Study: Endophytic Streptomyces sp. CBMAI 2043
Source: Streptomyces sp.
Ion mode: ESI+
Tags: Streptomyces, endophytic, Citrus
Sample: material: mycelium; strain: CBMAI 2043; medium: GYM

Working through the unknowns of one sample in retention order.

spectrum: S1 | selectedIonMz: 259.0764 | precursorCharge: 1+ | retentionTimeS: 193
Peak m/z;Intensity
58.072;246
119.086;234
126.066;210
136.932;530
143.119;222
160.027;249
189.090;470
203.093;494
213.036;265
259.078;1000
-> Neutral losses: C2H6O to 213.036. Fragments with one fitting formula: 119.086 C9H11+.

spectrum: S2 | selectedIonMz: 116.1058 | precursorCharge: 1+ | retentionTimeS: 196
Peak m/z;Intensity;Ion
58.065;1000;C3H8N+ dimethyliminium
59.073;615;
60.073;37;
77.038;38;
80.974;28;
-> Likely Acetonyltrimethylammonium, CC(=O)C[N+](C)(C)C (C6H14NO, [M]+).
Ranked candidates for C6H14NO [M]+: Acetonyltrimethylammonium, CC(=O)C[N+](C)(C)C (0.79) | none of these (0.21)

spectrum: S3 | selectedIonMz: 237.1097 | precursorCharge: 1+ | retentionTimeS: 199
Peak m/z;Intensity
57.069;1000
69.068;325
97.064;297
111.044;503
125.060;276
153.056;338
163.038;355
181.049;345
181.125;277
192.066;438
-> Neutral losses: C4H8 to 181.049. Fragments with one fitting formula: 111.044 C6H7O2+, 57.069 C4H9+.

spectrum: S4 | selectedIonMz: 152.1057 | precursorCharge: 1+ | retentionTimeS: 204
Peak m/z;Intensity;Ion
72.938;239;
86.058;89;
93.057;48;
94.992;48;
98.985;87;
108.081;1000;C7H10N+ loss of C2H4O
109.084;124;
113.964;42;
124.114;41;
152.107;134;C9H14NO+ (precursor)
-> C9H14NO+; most likely C9H13NO as [M+H]+. No structure assigned.

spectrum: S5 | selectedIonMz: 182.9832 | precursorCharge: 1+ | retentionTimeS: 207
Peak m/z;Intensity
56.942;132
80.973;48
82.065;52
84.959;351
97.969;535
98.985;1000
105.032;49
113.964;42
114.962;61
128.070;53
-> Likely inorganic or metal-containing ion.

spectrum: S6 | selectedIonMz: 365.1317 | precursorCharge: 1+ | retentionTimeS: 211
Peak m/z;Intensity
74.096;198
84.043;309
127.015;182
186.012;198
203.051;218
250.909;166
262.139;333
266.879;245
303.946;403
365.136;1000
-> Fragments with one fitting formula: 74.096 C4H12N+.

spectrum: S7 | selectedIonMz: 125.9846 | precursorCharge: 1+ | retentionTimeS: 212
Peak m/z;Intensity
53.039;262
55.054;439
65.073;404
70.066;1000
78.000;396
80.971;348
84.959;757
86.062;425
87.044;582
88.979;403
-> Not annotated.

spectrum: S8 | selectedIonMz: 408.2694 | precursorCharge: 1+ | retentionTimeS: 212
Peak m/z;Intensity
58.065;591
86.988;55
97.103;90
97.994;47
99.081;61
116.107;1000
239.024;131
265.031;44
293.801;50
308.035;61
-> Candidate ion formulas, none certain: C23H38NO5+ 0.11. Fragments with one fitting formula: 99.081 C6H11O+, 58.065 C3H8N+.

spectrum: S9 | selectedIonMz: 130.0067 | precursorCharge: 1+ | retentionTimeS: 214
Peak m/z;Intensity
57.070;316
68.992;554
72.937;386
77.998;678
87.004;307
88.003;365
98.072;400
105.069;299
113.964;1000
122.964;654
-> Likely iron adduct ion: FeC4H10O+. This scan alone may not settle the call.

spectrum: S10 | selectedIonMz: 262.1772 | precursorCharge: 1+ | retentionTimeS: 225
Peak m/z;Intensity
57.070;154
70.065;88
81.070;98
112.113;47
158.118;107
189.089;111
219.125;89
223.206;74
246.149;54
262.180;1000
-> Ion formula probably C16H24NO2+.

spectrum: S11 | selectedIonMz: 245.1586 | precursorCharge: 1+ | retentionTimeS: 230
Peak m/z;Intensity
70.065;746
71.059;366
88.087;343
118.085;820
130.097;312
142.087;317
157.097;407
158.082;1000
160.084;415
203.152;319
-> Candidate ion formulas, none certain: C10H21N4O3+ 0.28. Fragments with one fitting formula: 118.085 C5H12NO2+, 88.087 C3H10N3+, 70.065 C4H8N+.

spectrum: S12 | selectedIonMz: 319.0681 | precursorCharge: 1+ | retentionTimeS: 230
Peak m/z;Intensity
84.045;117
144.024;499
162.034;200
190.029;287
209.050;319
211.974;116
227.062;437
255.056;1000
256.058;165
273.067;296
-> Neutral losses: C5H7NO3 to 190.029. Fragments with one fitting formula: 84.045 C4H6NO+.

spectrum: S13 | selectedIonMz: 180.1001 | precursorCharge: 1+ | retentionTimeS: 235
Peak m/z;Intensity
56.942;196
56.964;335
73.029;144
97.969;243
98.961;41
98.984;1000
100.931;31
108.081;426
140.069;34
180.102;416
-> Ion formula probably C10H14NO2+. Much of the strong signal is not assigned to this ion.

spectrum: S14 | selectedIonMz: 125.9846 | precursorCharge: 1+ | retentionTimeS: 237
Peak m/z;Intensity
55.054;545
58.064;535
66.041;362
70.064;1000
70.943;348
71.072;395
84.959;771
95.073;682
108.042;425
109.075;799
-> No confident match or formula.

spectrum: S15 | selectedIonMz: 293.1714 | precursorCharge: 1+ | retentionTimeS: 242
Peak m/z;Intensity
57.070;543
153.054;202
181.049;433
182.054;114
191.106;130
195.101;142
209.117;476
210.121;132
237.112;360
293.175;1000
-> Candidate ion formulas, none certain: C17H25O4+ 0.48. Neutral losses: C4H8 to 237.112. Fragments with one fitting formula: 57.070 C4H9+.
